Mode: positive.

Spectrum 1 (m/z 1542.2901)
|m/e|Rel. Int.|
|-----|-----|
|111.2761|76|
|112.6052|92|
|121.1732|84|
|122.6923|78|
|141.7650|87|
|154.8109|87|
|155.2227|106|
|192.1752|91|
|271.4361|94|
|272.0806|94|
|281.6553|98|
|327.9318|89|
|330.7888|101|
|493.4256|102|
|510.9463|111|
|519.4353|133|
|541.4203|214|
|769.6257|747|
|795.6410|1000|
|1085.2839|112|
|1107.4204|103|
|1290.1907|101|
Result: Best ion formula, uncertain: C98H173O12+. This ion alone may not settle the call. Some main peaks are unassigned, so the spectrum may be mixed. RT = 23.5 min Collision energy 30.

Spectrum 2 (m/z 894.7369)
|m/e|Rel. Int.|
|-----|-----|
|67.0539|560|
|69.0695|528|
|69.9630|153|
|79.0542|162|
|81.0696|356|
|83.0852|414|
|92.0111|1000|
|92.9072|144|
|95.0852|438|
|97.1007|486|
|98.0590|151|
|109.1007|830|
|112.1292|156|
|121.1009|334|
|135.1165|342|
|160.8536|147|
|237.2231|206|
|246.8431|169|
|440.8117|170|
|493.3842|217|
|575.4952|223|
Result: Small ions: 135.1165 C10H15+, 121.1009 C9H13+, 109.1007 C8H13+, 97.1007 C7H13+, 95.0852 C7H11+, 83.0852 C6H11+, 81.0696 C6H9+, 79.0542 C6H7+, 69.0695 C5H9+, 67.0539 C5H7+. RT = 23.5 min Collision energy 30.

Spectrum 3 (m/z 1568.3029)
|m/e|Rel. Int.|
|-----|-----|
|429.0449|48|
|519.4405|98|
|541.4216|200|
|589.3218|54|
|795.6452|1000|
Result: Composition C98H176NaO12+; not identified further. This ion alone may not settle the call. Some main peaks are unassigned, so the spectrum may be mixed. RT = 23.5 min Collision energy 30.

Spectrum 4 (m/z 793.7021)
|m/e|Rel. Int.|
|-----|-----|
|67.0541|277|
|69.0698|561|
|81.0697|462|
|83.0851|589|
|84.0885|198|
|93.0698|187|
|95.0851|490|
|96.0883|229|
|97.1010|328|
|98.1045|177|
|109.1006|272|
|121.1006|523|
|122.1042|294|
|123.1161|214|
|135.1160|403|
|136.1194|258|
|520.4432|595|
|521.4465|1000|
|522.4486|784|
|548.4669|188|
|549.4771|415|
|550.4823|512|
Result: Composition C48H93N2O6+; not identified further. This ion alone may not settle the call. (p = 0.98). RT = 23.5 min Collision energy 30.
Assigned peaks: 550.4823 = C34H64NO4+; 548.4669 = C34H62NO4+; 522.4486 = C32H60NO4+; 135.1160 = C10H15+; 123.1161 = C9H15+; 121.1006 = C9H13+; 109.1006 = C8H13+; 97.1010 = C7H13+; 95.0851 = C7H11+; 93.0698 = C7H9+; 83.0851 = C6H11+; 81.0697 = C6H9+; 69.0698 = C5H9+; 67.0541 = C5H7+

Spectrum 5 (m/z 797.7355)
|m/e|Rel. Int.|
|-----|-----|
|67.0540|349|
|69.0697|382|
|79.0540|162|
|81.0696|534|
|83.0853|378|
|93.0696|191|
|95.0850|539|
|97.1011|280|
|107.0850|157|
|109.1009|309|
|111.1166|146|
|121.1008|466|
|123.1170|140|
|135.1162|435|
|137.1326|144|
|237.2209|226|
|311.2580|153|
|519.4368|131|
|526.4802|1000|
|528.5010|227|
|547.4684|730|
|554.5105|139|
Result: Small ions: 137.1326 C10H17+, 135.1162 C10H15+, 123.1170 C9H15+, 121.1008 C9H13+, 111.1166 C8H15+, 109.1009 C8H13+, 107.0850 C8H11+, 97.1011 C7H13+, 95.0850 C7H11+, 93.0696 C7H9+, 83.0853 C6H11+, 81.0696 C6H9+, 79.0540 C6H7+, 69.0697 C5H9+, 67.0540 C5H7+. RT = 23.5 min Collision energy 30.

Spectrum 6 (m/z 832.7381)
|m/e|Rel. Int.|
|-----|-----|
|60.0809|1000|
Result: Best ion formula, uncertain: C52H98NO6+. (p = 0.78). RT = 23.6 min Collision energy 30.

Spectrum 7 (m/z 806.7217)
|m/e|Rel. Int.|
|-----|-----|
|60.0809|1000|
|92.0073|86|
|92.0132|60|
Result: Best ion formula, uncertain: C50H96NO6+. (p = 0.60). RT = 23.6 min Collision energy 30.

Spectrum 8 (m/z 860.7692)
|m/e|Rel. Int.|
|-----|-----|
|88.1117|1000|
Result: Best ion formula, uncertain: C54H102NO6+. (p = 0.80). RT = 23.6 min Collision energy 30.

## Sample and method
Source: Mus musculus
Acquired on: Thermo Q Exactive Orbitrap
Time: 96 h
Genotype: Bckdha knockout
Dose: 100 uM
Strain: 3T3-L1
Cobalamin: 500 nM
Treatment: iso-FA 16:0[D7] tracer
Material: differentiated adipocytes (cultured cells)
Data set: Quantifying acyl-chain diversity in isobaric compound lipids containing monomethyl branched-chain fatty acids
